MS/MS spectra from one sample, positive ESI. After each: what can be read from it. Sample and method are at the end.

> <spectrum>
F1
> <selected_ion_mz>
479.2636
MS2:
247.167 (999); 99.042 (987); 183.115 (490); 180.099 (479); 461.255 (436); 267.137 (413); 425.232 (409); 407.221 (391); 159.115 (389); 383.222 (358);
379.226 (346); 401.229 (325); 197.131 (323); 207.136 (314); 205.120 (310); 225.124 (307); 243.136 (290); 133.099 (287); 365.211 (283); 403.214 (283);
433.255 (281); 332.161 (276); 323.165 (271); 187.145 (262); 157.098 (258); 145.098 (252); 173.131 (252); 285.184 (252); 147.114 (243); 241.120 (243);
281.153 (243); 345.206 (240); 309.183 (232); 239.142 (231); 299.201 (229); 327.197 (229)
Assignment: Likely formula C26H38O8 ([M+H]+, ion C26H39O8+). This scan alone may not settle the call. Estimated probability 0.78. RT = 3.8 min.
Assigned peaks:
  433.255 C25H37O6+ (loss of CH2O2)
  425.232 C26H33O5+ (loss of 3 H2O)
  407.221 C26H31O4+ (loss of H8O4)
  401.229 C24H33O5+ (loss of C2H6O3)
  383.222 C24H31O4+ (loss of C2H8O4)
  345.206 C21H29O4+
  327.197 C14H31O8+
  323.165 C14H27O8+
  299.201 C20H27O2+
  285.184 C19H25O2+
  247.167 C16H23O2+
  243.136 C16H19O2+
  241.120 C16H17O2+
  239.142 C17H19O+
  225.124 C16H17O+
  207.136 C13H19O2+
  205.120 C13H17O2+
  197.131 C15H17+
  187.145 C14H19+
  183.115 C14H15+
  173.131 C13H17+
  159.115 C12H15+
  147.114 C11H15+
  145.098 C11H13+
  133.099 C10H13+
  99.042 C5H7O2+
Ranked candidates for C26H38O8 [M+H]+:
  C=C1CC2C(C)(CCC(=O)O)C(C(C)(C)O)CCC2(C)C2C(=O)OC(C)(C(=O)OC)C(=O)C12C, p=0.17
  C=C1CC2C(C)(CCC(=O)O)C(C(C)(C)O)CCC2(C)C2(C(=O)OC)C(=O)C(C)(O)C(=O)C12C, p=0.04
  something else, p=0.79

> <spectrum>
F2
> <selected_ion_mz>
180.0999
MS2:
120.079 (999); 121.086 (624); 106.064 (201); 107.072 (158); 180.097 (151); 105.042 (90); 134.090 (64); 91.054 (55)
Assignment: Likely formula C10H13NO2 ([M+H]+, ion C10H14NO2+). Estimated probability 0.80. RT = 3.7 min.
Assigned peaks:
  120.079 C8H10N+ (loss of C2H4O2)
  106.064 C7H8N+ (loss of C3H6O2)
  91.054 C7H7+ (loss of C3H7NO2)

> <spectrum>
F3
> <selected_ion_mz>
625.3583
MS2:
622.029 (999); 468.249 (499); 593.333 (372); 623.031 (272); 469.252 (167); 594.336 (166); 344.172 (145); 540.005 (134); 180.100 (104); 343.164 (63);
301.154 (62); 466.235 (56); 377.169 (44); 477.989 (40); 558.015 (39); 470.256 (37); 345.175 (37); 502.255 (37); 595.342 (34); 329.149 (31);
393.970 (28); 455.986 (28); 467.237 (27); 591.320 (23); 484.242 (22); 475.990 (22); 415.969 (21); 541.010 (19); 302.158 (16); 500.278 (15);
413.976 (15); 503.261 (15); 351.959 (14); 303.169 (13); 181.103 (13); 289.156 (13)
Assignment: Likely formula C34H48N4O7 ([M+H]+, ion C34H49N4O7+). Class: Tetrapyrroles and derivatives. Estimated probability 0.93. RT = 3.7 min.
Assigned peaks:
  593.333 C33H45N4O6+ (loss of CH4O)
  466.235 C31H32NO3+
  344.172 C22H22N3O+
  180.100 C10H14NO2+

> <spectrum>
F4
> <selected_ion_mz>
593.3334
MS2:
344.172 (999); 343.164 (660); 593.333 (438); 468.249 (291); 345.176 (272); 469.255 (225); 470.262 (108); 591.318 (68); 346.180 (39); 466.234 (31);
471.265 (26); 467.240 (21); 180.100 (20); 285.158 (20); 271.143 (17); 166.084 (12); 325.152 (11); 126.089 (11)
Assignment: Likely formula C33H44N4O6 ([M+H]+, ion C33H45N4O6+). Estimated probability 0.88. RT = 3.6 min.
Assigned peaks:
  593.333 C33H45N4O6+ (precursor)
  469.255 C28H37O6+
  344.172 C22H22N3O+
Ranked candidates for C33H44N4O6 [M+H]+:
  CCC1=C(C)C(=O)NC1CC1=NC(=Cc2[nH]c(CC3NC(=O)C(CC)C3C)c(C)c2CCC(=O)O)C(CCC(=O)O)=C1C (in silico), p=0.12
  CCC=C(C)C(Cc1[nH]c(C=C2N=C(CC3NC(=O)C(C)=C3CC)C(C)=C2CCC(=O)O)c(CCC(=O)O)c1C)NC=O, p=0.04
  something else, p=0.84

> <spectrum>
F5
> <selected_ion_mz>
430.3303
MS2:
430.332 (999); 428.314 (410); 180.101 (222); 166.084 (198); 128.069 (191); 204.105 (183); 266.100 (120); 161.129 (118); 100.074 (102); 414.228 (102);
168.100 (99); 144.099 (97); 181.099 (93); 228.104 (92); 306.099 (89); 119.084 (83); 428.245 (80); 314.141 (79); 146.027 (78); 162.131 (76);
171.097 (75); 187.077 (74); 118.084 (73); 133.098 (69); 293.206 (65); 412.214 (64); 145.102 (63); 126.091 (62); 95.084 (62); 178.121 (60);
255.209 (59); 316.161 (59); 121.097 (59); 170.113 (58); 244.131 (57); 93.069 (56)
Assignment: Best ion formula, uncertain: C27H44NO3+. RT = 3.8 min

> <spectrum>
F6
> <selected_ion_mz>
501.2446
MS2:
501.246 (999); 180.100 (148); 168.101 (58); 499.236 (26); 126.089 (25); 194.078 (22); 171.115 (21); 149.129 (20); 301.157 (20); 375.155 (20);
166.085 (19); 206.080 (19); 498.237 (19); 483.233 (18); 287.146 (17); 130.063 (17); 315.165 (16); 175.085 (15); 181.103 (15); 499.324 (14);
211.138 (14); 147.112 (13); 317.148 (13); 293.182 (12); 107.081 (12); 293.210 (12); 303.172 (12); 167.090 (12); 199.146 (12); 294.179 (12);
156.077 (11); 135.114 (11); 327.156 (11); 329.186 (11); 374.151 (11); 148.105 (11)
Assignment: The ion is C26H38NaO8+. This ion alone may not settle the call. RT = 3.8 min

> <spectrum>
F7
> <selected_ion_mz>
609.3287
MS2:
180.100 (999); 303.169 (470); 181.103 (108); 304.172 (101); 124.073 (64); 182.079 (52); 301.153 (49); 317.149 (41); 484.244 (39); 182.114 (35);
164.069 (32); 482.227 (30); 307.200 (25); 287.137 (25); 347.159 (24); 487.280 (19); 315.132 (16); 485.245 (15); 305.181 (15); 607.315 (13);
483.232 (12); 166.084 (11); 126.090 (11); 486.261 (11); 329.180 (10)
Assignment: Likely formula C33H44N4O7 ([M+H]+, ion C33H45N4O7+). Estimated probability 0.87. RT = 3.9 min.
Assigned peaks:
  182.079 C9H12NO3+
  180.100 C10H14NO2+
  124.073 C7H10NO+
Ranked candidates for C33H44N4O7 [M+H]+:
  CCC1=C(C)C(Cc2[nH]c(Cc3[nH]c(CC4NC(=O)C(C)=C4CCO)c(C)c3CCC(=O)O)c(CCC(=O)O)c2C)NC1=O, p=0.30
  CC=C1C(=O)NC(Cc2[nH]c(Cc3[nH]c(=CC4NC(=O)C(C)C4CC)c(=CO)c3CCC(=O)O)c(CCC(=O)O)c2C)C1C, p=0.04
  CCC1C(=O)NC(Cc2[nH]c(Cc3[nH]c(C=C4NC(=O)C(C)C4CC)c(C)c3CCC(=O)O)c(CCC(=O)O)c2C)C1=CO, p=0.04
  something else, p=0.62

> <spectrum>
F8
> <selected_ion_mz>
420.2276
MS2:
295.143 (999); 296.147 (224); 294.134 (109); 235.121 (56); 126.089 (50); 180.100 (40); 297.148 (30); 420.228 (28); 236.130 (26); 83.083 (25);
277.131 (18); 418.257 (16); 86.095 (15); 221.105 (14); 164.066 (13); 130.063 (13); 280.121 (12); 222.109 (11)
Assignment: Best ion formula, uncertain: C25H30N3O3+. Estimated probability 0.71. RT = 3.6 min.
Assigned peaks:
  420.228 C25H30N3O3+ (precursor)
  235.121 C16H15N2+
  180.100 C10H14NO2+
  126.089 C7H12NO+

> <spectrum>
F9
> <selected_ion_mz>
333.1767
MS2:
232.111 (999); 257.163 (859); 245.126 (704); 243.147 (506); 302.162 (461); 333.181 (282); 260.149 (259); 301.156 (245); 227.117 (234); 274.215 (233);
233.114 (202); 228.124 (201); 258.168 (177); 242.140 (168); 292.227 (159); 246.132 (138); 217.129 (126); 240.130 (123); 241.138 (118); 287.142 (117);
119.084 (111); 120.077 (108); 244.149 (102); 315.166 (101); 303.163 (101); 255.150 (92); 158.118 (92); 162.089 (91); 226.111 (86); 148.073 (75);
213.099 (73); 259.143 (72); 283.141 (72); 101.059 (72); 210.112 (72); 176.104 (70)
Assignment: Best ion formula, uncertain: C18H25N2O4+. This scan alone may not settle the call. Estimated probability 0.70. RT = 3.7 min.
Assigned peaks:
  333.181 C18H25N2O4+ (precursor)
  315.166 C18H23N2O3+ (loss of H2O)
  283.141 C17H19N2O2+ (loss of CH6O2)
  259.143 C15H19N2O2+ (loss of C3H6O2)
  257.163 C16H21N2O+ (loss of C2H4O3)
  245.126 C14H17N2O2+ (loss of C4H8O2)
  243.147 C15H19N2O+ (loss of C3H6O3)
  232.111 C17H14N+
  227.117 C14H15N2O+
  213.099 C13H13N2O+
  176.104 C11H14NO+
  162.089 C10H12NO+
  148.073 C9H10NO+
  119.084 C9H11+
  101.059 C5H9O2+

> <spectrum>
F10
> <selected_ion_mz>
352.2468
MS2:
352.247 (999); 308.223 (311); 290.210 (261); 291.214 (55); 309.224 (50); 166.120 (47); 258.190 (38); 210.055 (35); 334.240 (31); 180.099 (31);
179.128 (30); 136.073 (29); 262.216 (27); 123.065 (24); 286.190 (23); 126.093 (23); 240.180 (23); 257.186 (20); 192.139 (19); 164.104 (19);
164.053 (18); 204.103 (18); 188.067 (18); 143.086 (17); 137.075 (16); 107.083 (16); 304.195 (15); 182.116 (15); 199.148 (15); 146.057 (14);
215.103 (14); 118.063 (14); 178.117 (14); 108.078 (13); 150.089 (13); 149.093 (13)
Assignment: Likely formula C20H33NO4 ([M+H]+, ion C20H34NO4+). RT = 3.7 min

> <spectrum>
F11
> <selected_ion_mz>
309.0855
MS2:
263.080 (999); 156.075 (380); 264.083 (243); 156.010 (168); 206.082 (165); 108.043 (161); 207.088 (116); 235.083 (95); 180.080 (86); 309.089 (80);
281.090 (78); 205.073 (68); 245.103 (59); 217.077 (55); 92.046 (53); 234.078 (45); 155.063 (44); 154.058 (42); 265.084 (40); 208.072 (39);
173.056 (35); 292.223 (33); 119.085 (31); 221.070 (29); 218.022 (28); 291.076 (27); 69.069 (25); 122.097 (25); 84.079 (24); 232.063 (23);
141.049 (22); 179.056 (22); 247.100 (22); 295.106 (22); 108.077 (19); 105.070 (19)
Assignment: [M+H]+ of C17H12N2O4, probably Flazin, O=C(O)c1cc2c([nH]c3ccccc32)c(-c2ccc(CO)o2)n1. Class: Harmala alkaloids. Estimated probability 0.78. RT = 3.7 min.
Assigned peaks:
  281.090 C16H13N2O3+ (loss of CO)
  263.080 C16H11N2O2+ (loss of CH2O2)
  235.083 C15H11N2O+ (loss of C2H2O3)
  207.088 C14H11N2+
  205.073 C14H9N2+
  180.080 C13H10N+
  108.043 C6H6NO+
Ranked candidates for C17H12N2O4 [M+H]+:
  Flazin, O=C(O)c1cc2c([nH]c3ccccc32)c(-c2ccc(CO)o2)n1, p=0.78
  something else, p=0.22

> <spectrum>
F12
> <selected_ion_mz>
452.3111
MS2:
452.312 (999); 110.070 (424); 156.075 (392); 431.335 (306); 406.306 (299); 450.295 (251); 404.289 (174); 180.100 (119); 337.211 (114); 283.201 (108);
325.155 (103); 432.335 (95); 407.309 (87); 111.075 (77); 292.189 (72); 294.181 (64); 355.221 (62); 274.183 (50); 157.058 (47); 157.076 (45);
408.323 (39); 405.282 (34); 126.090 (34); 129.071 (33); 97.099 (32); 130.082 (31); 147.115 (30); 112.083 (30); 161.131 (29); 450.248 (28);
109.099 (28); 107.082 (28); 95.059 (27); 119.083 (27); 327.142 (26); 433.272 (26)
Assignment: Best ion formula, uncertain: C27H43NNaO3+. This ion alone may not settle the call. Estimated probability 0.72. RT = 3.9 min.
Assigned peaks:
  452.312 C27H43NNaO3+ (precursor)
  408.323 C26H43NNaO+ (loss of CO2)
  406.306 C26H41NNaO+ (loss of CH2O2)
  404.289 C26H39NNaO+ (loss of CH4O2)
  337.211 C21H30NaO2+
  294.181 C18H25NNaO+
  292.189 C17H26NO3+
  180.100 C10H14NO2+
  161.131 C12H17+
  147.115 C11H15+
  126.090 C7H12NO+
  97.099 C7H13+

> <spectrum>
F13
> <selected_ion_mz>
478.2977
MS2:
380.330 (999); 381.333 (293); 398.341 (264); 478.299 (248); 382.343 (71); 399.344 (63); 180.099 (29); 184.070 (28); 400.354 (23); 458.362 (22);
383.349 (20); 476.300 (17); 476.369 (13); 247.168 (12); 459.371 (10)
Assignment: Best ion formula, uncertain: C27H44NO4S+. Estimated probability 0.63. RT = 3.9 min.
Assigned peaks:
  478.299 C27H44NO4S+ (precursor)
  398.341 C27H44NO+ (loss of SO3)
  382.343 C27H44N+ (loss of O4S)
  380.330 C27H42N+ (loss of H2O4S)

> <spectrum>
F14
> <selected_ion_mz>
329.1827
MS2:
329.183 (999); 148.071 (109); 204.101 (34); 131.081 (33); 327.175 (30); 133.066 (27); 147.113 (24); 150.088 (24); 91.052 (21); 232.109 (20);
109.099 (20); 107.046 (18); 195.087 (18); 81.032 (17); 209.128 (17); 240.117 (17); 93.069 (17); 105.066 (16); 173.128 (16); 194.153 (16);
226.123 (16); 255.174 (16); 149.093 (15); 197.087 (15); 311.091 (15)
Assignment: Best ion formula, uncertain: C17H26N2NaO3+. Estimated probability 0.76. RT = 3.9 min.
Assigned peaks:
  329.183 C17H26N2NaO3+ (precursor)
  204.101 C12H14NO2+
  197.087 C7H14N2NaO3+
  195.087 C11H12N2Na+
  194.153 C12H20NO+
  150.088 C7H13NNaO+
  149.093 C8H14NaO+
  148.071 C7H11NNaO+
  107.046 C5H8NaO+
  93.069 C7H9+
  81.032 C5H5O+
Ranked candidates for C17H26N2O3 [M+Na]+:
  8-[[4-(dimethylamino)benzoyl]amino]octanoic acid, CN(C)c1ccc(C(=O)NCCCCCCCC(=O)O)cc1, p=0.13
  methyl 7-[[4-(dimethylamino)benzoyl]amino]heptanoate, COC(=O)CCCCCCNC(=O)c1ccc(N(C)C)cc1, p=0.07
  1-cyclohexyl-3-[2-(3,4-dimethoxyphenyl)ethyl]urea, COc1ccc(CCNC(=O)NC2CCCCC2)cc1OC, p=0.06
  something else, p=0.74

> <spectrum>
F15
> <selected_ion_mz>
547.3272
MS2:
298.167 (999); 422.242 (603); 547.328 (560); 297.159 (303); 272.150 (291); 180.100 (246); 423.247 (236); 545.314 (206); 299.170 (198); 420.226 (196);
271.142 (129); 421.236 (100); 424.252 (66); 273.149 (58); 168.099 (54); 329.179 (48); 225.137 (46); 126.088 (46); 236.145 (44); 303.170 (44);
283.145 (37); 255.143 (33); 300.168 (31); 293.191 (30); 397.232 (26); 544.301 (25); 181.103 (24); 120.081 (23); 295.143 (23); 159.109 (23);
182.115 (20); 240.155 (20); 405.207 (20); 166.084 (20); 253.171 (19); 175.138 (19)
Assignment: Likely formula C32H42N4O4 ([M+H]+, ion C32H43N4O4+). This scan alone may not settle the call. Estimated probability 0.70. RT = 3.8 min.
Assigned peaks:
  547.328 C32H43N4O4+ (precursor)
  271.142 C16H19N2O2+
  225.137 C15H17N2+
  180.100 C10H14NO2+
  168.099 C9H14NO2+

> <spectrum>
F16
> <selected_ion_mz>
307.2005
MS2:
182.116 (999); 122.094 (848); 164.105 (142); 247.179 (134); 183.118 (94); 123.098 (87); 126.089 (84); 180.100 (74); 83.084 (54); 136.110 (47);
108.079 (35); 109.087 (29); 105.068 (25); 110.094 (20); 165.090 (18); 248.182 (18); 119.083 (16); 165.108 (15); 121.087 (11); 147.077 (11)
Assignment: Best ion formula, uncertain: C17H27N2O3+. Estimated probability 0.51. RT = 3.9 min.
Assigned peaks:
  247.179 C15H23N2O+ (loss of C2H4O2)
  182.116 C10H16NO2+
  180.100 C10H14NO2+
  164.105 C10H14NO+
  136.110 C9H14N+
  126.089 C7H12NO+
  122.094 C8H12N+
  83.084 C6H11+

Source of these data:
Sample origin: Homo sapiens
Mass spectrometer: maXis
Preparation in this study: Fecal reference materials analysed by LC-QTOF (maXis) in positive polarity; blanks and pooled QC mix injected between sample batches.
Sample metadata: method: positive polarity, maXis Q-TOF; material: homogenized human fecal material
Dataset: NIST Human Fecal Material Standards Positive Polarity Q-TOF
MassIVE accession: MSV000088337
